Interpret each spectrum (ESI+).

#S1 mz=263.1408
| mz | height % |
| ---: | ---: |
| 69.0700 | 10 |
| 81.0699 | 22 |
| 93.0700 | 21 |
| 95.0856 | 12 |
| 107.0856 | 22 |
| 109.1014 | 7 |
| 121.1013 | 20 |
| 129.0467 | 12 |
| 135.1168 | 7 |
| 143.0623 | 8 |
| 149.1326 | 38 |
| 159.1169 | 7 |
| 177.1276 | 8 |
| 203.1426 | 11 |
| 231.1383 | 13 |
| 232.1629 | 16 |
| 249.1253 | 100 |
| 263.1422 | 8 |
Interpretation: Low-mass fragments fit 159.1169 C12H15+, 149.1326 C11H17+, 135.1168 C10H15+, 121.1013 C9H13+, 109.1014 C8H13+, 107.0856 C8H11+, 95.0856 C7H11+, 93.0700 C7H9+, 81.0699 C6H9+, 69.0700 C5H9+. Ranked ion formulas (unconfirmed): C14H24KO2+, score 0.13; C12H24O4P+, score 0.10. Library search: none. RT = 21.0 min

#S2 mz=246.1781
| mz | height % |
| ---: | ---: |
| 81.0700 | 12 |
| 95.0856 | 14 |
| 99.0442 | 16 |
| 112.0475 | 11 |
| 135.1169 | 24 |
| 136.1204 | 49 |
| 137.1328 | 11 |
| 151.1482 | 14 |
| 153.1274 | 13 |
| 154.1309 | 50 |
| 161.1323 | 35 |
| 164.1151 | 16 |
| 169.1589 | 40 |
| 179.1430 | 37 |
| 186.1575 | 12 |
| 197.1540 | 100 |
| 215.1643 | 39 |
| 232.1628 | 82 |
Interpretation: Ion formula probably C13H25O4+. What was isolated is the M+1 isotope of that ion. (p = 0.69). RT = 21.1 min

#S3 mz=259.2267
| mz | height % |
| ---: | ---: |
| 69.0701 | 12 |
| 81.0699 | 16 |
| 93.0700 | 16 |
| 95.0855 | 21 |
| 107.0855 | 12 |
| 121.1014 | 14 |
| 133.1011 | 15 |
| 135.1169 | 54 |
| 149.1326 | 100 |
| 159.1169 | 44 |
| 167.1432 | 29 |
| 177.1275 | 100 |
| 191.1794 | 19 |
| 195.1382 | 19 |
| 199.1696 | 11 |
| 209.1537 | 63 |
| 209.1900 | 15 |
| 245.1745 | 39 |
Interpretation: C15H31O3+; most likely C15H30O3 as [M+H]+. No structure assigned. Some main peaks are unassigned, so the spectrum may be mixed. RT = 21.2 min

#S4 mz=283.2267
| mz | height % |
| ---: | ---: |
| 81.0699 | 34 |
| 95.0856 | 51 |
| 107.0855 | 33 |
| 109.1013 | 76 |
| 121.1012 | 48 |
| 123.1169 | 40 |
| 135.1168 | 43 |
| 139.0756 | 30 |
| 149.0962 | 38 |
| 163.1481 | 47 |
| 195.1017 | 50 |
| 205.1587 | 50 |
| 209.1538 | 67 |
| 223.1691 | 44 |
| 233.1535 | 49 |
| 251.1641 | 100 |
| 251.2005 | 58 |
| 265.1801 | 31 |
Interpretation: Ion formula probably C17H31O3+. (p = 0.88). RT = 21.0 min.
Fragment ions: 251.2005 C16H27O2+ loss of CH4O; 223.1691 C14H23O2+ loss of C3H8O; 209.1538 C13H21O2+ loss of C4H10O; 205.1587 C14H21O+ loss of C3H10O2; 163.1481 C12H19+; 149.0962 C10H13O+; 139.0756 C8H11O2+; 135.1168 C10H15+; 123.1169 C9H15+; 121.1012 C9H13+; 109.1013 C8H13+; 107.0855 C8H11+; 95.0856 C7H11+; 81.0699 C6H9+

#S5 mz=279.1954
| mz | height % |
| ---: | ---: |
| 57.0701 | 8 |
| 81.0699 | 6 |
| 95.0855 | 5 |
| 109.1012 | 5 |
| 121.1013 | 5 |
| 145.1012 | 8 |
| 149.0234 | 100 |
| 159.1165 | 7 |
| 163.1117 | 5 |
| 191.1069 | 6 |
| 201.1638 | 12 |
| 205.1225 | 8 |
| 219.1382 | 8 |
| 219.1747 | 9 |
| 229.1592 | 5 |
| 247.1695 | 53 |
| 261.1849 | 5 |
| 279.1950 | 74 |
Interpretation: Composition C17H27O3+; not identified further. RT = 21.3 min

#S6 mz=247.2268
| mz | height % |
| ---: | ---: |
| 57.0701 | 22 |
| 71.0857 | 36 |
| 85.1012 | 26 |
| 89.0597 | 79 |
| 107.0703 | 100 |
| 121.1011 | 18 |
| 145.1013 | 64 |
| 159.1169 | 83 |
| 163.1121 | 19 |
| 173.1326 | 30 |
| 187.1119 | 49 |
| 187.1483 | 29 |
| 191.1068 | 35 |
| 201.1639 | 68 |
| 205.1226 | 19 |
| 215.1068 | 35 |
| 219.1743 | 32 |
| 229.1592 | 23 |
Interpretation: C14H31O3+; most likely C14H30O3 as [M+H]+. No structure assigned. RT = 21.1 min

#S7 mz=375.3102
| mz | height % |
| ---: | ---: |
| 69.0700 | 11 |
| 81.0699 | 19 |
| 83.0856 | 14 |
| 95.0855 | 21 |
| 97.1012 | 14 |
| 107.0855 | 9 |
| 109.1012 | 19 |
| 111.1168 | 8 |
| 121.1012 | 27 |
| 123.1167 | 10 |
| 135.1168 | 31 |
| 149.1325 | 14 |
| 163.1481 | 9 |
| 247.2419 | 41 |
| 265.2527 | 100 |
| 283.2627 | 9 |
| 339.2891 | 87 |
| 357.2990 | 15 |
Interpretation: Probably MG 18:0;O, C21H42O5, as [M+H]+. (p = 0.86). RT = 21.4 min.
Fragment ions: 339.2891 C21H39O3+ loss of 2 H2O; 283.2627 C18H35O2+ loss of C3H8O3; 265.2527 C18H33O+; 247.2419 C18H31+; 163.1481 C12H19+; 149.1325 C11H17+; 135.1168 C10H15+; 123.1167 C9H15+; 121.1012 C9H13+; 111.1168 C8H15+; 109.1012 C8H13+; 107.0855 C8H11+; 97.1012 C7H13+; 95.0855 C7H11+; 83.0856 C6H11+; 81.0699 C6H9+; 69.0700 C5H9+

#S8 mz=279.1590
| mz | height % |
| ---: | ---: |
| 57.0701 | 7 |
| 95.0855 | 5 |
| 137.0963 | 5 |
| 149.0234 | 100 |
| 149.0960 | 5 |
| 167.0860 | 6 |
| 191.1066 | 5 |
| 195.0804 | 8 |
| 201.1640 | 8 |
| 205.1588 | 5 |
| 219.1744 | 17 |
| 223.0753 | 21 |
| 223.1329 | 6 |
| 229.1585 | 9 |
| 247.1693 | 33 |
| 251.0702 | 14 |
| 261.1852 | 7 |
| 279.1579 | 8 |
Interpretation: Tentatively Butyl isobutyl phthalate, CCCCOC(=O)c1ccccc1C(=O)OCC(C)C or a related isomer (C16H22O4, [M+H]+). Likely class: Benzene and substituted derivatives. (p = 0.52). RT = 20.9 min.
Structure candidates for C16H22O4 [M+H]+, most likely first: Dibutyl phthalate, CCCCOC(=O)c1ccccc1C(=O)OCCCC 0.30; Diisobutyl phthalate, CC(C)COC(=O)c1ccccc1C(=O)OCC(C)C 0.07; Butyl isobutyl phthalate, CCCCOC(=O)c1ccccc1C(=O)OCC(C)C 0.04; di-sec-butyl phthalate, CCC(C)OC(=O)c1ccccc1C(=O)OC(C)CC 0.03; other 0.56
Fragment ions: 279.1579 C16H23O4+ (precursor); 223.1329 C13H19O3+ loss of C3H4O; 205.1588 C14H21O+ loss of C2H2O3; 201.1640 C15H21+ loss of CH2O4; 195.0804 C14H11O+ loss of C2H12O3; 191.1066 C12H15O2+ loss of C4H8O2; 167.0860 C13H11+; 149.0960 C10H13O+; 149.0234 C8H5O3+; 137.0963 C9H13O+; 95.0855 C7H11+; 57.0701 C4H9+

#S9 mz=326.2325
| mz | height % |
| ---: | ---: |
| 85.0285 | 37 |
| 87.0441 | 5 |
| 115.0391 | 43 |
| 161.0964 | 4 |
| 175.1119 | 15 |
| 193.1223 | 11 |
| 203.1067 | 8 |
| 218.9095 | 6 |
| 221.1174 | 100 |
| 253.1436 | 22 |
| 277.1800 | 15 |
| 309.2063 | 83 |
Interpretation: Ion formula probably C18H32NO4+. (p = 0.82). RT = 21.1 min.
Fragment ions: 309.2063 C18H29O4+ loss of NH3; 277.1800 C17H25O3+ loss of CH7NO; 253.1436 C14H21O4+ loss of C4H11N; 193.1223 C12H17O2+; 175.1119 C12H15O+; 161.0964 C11H13O+; 115.0391 C5H7O3+; 87.0441 C4H7O2+; 85.0285 C4H5O2+

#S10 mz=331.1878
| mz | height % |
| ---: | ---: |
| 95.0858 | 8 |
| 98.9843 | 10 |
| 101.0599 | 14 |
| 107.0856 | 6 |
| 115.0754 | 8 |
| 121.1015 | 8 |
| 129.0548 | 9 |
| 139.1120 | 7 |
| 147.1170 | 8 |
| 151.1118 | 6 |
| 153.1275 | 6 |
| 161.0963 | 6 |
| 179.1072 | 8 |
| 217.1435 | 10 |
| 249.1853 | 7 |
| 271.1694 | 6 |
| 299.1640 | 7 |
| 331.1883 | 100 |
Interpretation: Ion formula probably C18H28NaO4+. (p = 0.56). RT = 21.2 min.
Fragment ions: 331.1883 C18H28NaO4+ (precursor); 271.1694 C18H23O2+ loss of H5NaO2; 249.1853 C16H25O2+ loss of C2H3NaO2; 217.1435 C11H21O4+; 179.1072 C11H15O2+; 161.0963 C11H13O+; 153.1275 C10H17O+; 151.1118 C10H15O+; 147.1170 C11H15+; 139.1120 C9H15O+; 129.0548 C6H9O3+; 121.1015 C9H13+; 115.0754 C6H11O2+; 107.0856 C8H11+; 101.0599 C5H9O2+; 95.0858 C7H11+

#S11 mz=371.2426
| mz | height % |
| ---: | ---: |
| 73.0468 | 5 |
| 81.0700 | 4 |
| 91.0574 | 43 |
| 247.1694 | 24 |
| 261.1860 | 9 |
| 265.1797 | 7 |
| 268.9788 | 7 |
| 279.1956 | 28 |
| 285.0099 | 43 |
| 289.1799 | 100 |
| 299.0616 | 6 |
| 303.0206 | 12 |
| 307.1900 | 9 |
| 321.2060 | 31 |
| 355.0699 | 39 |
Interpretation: C20H35O6+; most likely C20H34O6 as [M+H]+. No structure assigned. Some main peaks are unassigned, so the spectrum may be mixed. RT = 21.0 min

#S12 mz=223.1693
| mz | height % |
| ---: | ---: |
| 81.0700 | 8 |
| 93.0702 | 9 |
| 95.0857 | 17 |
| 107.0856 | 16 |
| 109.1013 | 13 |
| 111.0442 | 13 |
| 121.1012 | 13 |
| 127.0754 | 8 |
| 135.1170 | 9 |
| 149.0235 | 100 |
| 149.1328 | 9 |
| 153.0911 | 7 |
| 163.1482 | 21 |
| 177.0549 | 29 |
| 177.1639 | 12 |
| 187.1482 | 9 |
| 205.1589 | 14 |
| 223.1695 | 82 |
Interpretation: Composition C14H23O2+; not identified further. RT = 21.1 min

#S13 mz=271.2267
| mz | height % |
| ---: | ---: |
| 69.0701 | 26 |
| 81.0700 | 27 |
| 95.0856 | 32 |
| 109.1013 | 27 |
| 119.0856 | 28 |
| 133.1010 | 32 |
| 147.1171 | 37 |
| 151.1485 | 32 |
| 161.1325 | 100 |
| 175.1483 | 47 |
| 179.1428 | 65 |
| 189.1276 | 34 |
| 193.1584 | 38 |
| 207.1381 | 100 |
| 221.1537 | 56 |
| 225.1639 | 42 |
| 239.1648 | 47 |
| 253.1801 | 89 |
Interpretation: Ion formula probably C16H31O3+. Possibly formed in the source. RT = 21.3 min

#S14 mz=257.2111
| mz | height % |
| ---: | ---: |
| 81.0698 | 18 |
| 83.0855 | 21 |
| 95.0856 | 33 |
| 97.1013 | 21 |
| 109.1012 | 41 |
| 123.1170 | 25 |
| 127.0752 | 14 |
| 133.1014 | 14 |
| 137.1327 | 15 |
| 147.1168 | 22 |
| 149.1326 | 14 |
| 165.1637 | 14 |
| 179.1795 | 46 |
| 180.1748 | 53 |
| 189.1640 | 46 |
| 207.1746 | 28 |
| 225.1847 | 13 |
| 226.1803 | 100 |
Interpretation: C15H29O3+; most likely C15H28O3 as [M+H]+. No structure assigned. (p = 0.90). RT = 21.3 min.
Fragment ions: 225.1847 C14H25O2+ loss of CH4O; 207.1746 C14H23O+ loss of CH6O2; 189.1640 C14H21+ loss of CH8O3; 179.1795 C13H23+ loss of C2H6O3; 165.1637 C12H21+ loss of C3H8O3; 137.1327 C10H17+; 133.1014 C10H13+; 127.0752 C7H11O2+; 123.1170 C9H15+; 109.1012 C8H13+; 97.1013 C7H13+; 95.0856 C7H11+; 83.0855 C6H11+; 81.0698 C6H9+

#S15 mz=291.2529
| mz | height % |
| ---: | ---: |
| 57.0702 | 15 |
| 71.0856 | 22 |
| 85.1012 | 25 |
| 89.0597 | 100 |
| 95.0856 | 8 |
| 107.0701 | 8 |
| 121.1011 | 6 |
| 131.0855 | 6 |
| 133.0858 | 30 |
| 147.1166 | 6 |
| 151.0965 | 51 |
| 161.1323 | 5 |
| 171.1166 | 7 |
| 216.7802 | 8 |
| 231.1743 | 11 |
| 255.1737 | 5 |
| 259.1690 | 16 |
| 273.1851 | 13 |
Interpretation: Tentatively 2-[2-(2-decoxyethoxy)ethoxy]ethanol, CCCCCCCCCCOCCOCCOCCO or a related isomer (C16H34O4, [M+H]+). Likely class: Organooxygen compounds. (p = 0.64). RT = 21.2 min.
Structure candidates for C16H34O4 [M+H]+, most likely first: 2-[2-(2-decoxyethoxy)ethoxy]ethanol, CCCCCCCCCCOCCOCCOCCO 0.64; 2-[2-(2-decan-2-yloxyethoxy)ethoxy]ethanol, CCCCCCCCC(C)OCCOCCOCCO 0.07; other 0.29
Fragment ions: 151.0965 C6H15O4+; 147.1166 C11H15+; 121.1011 C9H13+; 107.0701 C4H11O3+; 95.0856 C7H11+; 85.1012 C6H13+; 71.0856 C5H11+; 57.0702 C4H9+

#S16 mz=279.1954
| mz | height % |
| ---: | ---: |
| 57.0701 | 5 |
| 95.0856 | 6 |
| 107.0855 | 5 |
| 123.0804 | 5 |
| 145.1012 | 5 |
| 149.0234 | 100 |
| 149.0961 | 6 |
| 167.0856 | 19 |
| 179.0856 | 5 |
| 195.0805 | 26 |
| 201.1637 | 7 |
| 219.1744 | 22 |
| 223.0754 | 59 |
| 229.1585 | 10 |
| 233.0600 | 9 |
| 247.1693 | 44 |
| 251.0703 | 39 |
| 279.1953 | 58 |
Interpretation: Composition C17H27O3+; not identified further. RT = 20.9 min

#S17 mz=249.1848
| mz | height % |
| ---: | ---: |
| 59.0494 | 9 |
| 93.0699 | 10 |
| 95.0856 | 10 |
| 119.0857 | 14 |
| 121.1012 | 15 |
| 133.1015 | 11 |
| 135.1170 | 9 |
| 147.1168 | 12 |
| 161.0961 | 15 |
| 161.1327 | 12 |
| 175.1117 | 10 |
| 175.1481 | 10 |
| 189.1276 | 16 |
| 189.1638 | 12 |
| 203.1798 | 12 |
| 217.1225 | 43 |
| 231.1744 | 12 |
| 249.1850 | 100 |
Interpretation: Composition C16H25O2+; not identified further. (p = 1.00). RT = 20.9 min.
Fragment ions: 249.1850 C16H25O2+ (precursor); 231.1744 C16H23O+ loss of H2O; 203.1798 C15H23+ loss of CH2O2; 189.1638 C14H21+ loss of C2H4O2; 189.1276 C13H17O+ loss of C3H8O; 175.1481 C13H19+ loss of C3H6O2; 175.1117 C12H15O+ loss of C4H10O; 161.1327 C12H17+ loss of C4H8O2; 161.0961 C11H13O+ loss of C5H12O; 147.1168 C11H15+; 135.1170 C10H15+; 133.1015 C10H13+; 121.1012 C9H13+; 119.0857 C9H11+; 95.0856 C7H11+; 93.0699 C7H9+; 59.0494 C3H7O+

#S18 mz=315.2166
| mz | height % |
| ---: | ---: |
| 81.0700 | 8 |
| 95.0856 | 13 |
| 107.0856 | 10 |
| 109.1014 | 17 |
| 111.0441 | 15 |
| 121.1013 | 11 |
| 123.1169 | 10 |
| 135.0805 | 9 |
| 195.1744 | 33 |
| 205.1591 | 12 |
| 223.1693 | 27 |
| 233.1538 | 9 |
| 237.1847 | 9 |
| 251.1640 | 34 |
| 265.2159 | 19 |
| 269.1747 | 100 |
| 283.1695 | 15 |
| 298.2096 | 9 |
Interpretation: C17H31O5+; most likely C17H30O5 as [M+H]+. No structure assigned. (p = 0.89). RT = 21.3 min.
Fragment ions: 269.1747 C15H25O4+ loss of C2H6O; 251.1640 C15H23O3+ loss of C2H8O2; 237.1847 C15H25O2+ loss of C2H6O3; 233.1538 C15H21O2+ loss of C2H10O3; 223.1693 C14H23O2+ loss of C3H8O3; 205.1591 C14H21O+; 195.1744 C13H23O+; 135.0805 C9H11O+; 123.1169 C9H15+; 121.1013 C9H13+; 111.0441 C6H7O2+; 109.1014 C8H13+; 107.0856 C8H11+; 95.0856 C7H11+; 81.0700 C6H9+

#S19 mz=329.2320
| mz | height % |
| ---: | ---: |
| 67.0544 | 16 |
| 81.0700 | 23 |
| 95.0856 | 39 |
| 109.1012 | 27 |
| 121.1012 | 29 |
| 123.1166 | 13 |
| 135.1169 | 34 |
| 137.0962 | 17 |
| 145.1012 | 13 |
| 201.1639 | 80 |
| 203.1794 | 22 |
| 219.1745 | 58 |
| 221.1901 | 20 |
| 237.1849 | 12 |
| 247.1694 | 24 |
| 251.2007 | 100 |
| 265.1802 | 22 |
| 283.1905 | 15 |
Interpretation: C18H33O5+; most likely C18H32O5 as [M+H]+. No structure assigned. (p = 0.90). RT = 21.2 min.
Fragment ions: 283.1905 C16H27O4+ loss of C2H6O; 265.1802 C16H25O3+ loss of C2H8O2; 251.2007 C16H27O2+ loss of C2H6O3; 247.1694 C16H23O2+ loss of C2H10O3; 237.1849 C15H25O2+ loss of C3H8O3; 221.1901 C15H25O+; 219.1745 C15H23O+; 203.1794 C15H23+; 201.1639 C15H21+; 145.1012 C11H13+; 137.0962 C9H13O+; 135.1169 C10H15+; 123.1166 C9H15+; 121.1012 C9H13+; 109.1012 C8H13+; 95.0856 C7H11+; 81.0700 C6H9+; 67.0544 C5H7+

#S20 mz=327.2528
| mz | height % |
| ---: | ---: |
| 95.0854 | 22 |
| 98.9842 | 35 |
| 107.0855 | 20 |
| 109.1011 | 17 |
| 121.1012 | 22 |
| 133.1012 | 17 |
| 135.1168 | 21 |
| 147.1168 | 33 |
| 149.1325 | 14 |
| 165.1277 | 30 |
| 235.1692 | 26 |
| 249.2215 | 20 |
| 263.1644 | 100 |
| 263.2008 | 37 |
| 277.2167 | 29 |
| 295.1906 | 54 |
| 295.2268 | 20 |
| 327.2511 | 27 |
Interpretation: C19H35O4+; most likely C19H34O4 as [M+H]+. No structure assigned. (p = 0.89). RT = 21.4 min.
Fragment ions: 327.2511 C19H35O4+ (precursor); 295.2268 C18H31O3+ loss of CH4O; 277.2167 C18H29O2+ loss of CH6O2; 263.2008 C17H27O2+ loss of C2H8O2; 249.2215 C17H29O+ loss of C2H6O3; 165.1277 C11H17O+; 149.1325 C11H17+; 147.1168 C11H15+; 135.1168 C10H15+; 133.1012 C10H13+; 121.1012 C9H13+; 109.1011 C8H13+; 107.0855 C8H11+; 95.0854 C7H11+

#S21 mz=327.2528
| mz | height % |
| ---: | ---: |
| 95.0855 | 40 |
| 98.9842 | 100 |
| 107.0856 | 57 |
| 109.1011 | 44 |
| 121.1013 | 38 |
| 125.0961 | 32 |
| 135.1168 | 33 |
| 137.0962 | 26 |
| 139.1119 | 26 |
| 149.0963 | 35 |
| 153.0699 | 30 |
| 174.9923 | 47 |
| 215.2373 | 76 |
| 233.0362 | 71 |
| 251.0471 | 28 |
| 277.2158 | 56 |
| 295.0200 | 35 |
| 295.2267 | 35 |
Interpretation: C19H35O4+; most likely C19H34O4 as [M+H]+. No structure assigned. (p = 0.89). RT = 21.0 min.
Fragment ions: 295.2267 C18H31O3+ loss of CH4O; 277.2158 C18H29O2+ loss of CH6O2; 215.2373 C14H31O+; 149.0963 C10H13O+; 139.1119 C9H15O+; 137.0962 C9H13O+; 135.1168 C10H15+; 125.0961 C8H13O+; 121.1013 C9H13+; 109.1011 C8H13+; 107.0856 C8H11+; 95.0855 C7H11+

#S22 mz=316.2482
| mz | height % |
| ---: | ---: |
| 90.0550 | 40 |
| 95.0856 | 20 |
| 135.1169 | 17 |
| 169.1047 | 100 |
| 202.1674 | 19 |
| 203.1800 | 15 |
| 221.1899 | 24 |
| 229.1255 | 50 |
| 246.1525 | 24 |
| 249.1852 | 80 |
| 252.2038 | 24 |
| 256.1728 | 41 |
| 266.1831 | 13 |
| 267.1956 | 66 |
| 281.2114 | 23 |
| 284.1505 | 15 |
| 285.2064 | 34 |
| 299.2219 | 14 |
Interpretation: Composition C17H34NO4+; not identified further. (p = 0.99). RT = 21.0 min.
Fragment ions: 299.2219 C17H31O4+ loss of NH3; 285.2064 C16H29O4+ loss of CH5N; 281.2114 C17H29O3+ loss of H2O + NH3; 267.1956 C16H27O3+ loss of CH7NO; 249.1852 C16H25O2+ loss of CH9NO2; 221.1899 C15H25O+ loss of C2H9NO3; 203.1800 C15H23+; 135.1169 C10H15+; 95.0856 C7H11+

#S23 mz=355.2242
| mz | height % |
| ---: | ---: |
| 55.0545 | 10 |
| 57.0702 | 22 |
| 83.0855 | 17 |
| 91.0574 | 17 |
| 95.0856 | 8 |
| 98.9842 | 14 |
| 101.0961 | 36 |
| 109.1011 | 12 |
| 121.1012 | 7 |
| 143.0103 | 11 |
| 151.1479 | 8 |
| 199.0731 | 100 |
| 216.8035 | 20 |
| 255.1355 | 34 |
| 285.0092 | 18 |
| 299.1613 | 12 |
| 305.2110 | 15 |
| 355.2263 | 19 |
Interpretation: C16H36O6P+; most likely C16H35O6P as [M+H]+. No structure assigned. (p = 0.86). RT = 21.3 min.
Structure candidates for C16H35O6P [M+H]+, most likely first: CCCCOCCOP(=O)(OCCCC)OCCOCCCC (in silico) 0.17; other 0.83
Fragment ions: 355.2263 C16H36O6P+ (precursor); 299.1613 C12H28O6P+ loss of C4H8; 255.1355 C10H24O5P+; 199.0731 C6H16O5P+; 151.1479 C11H19+; 143.0103 C2H8O5P+; 121.1012 C9H13+; 109.1011 C8H13+; 101.0961 C6H13O+; 98.9842 H4O4P+; 95.0856 C7H11+; 83.0855 C6H11+; 57.0702 C4H9+; 55.0545 C4H7+

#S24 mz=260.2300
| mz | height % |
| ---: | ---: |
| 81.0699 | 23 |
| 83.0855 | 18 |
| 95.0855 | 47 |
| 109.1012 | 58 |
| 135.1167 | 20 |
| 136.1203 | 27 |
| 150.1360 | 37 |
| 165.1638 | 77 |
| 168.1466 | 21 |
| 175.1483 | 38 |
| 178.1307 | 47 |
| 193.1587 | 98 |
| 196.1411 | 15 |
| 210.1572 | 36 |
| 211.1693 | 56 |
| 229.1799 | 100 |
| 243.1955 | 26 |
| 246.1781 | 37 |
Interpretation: C15H31O3+; most likely C15H30O3 as [M+H]+. No structure assigned. What was isolated is the M+1 isotope of that ion. (p = 0.71). RT = 21.4 min

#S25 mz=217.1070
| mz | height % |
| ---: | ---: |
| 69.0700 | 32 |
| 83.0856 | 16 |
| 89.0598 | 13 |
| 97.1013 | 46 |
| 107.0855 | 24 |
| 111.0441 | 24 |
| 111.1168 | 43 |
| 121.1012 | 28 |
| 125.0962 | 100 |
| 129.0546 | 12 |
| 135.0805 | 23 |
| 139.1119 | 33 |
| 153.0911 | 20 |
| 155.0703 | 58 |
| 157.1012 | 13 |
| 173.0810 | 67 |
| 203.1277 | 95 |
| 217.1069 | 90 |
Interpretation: C10H17O5+; most likely C10H16O5 as [M+H]+. No structure assigned. (p = 0.76). RT = 21.0 min.
Structure candidates, most likely first: Lactone G (AA-DEG), O=C1CCCCC(=O)OCCOCCO1 as [M+H]+ 0.12; bis(2-hydroxyethyl) hexanedioate, O=C(CCCCC(=O)OCCO)OCCO as [M+H-H2O]+ 0.05; 6-[2-(2-hydroxyethoxy)ethoxy]-6-oxohexanoic acid, O=C(O)CCCCC(=O)OCCOCCO as [M+H-H2O]+ 0.04; other 0.79
Fragment ions: 217.1069 C10H17O5+ (precursor); 173.0810 C8H13O4+ loss of C2H4O; 155.0703 C8H11O3+ loss of C2H6O2; 153.0911 C9H13O2+ loss of CH2O2 + H2O; 139.1119 C9H15O+ loss of CH2O4; 135.0805 C9H11O+ loss of CH6O4; 129.0546 C6H9O3+ loss of C4H8O2; 125.0962 C8H13O+ loss of C2H4O4; 121.1012 C9H13+ loss of CH4O5; 111.1168 C8H15+; 111.0441 C6H7O2+; 107.0855 C8H11+; 97.1013 C7H13+; 89.0598 C4H9O2+; 83.0856 C6H11+; 69.0700 C5H9+

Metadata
Source given for the study: environmental samples
Extract: PPL solid-phase extraction
Material: algae extract 15% in marine DOM
Method: laboratory 24
Data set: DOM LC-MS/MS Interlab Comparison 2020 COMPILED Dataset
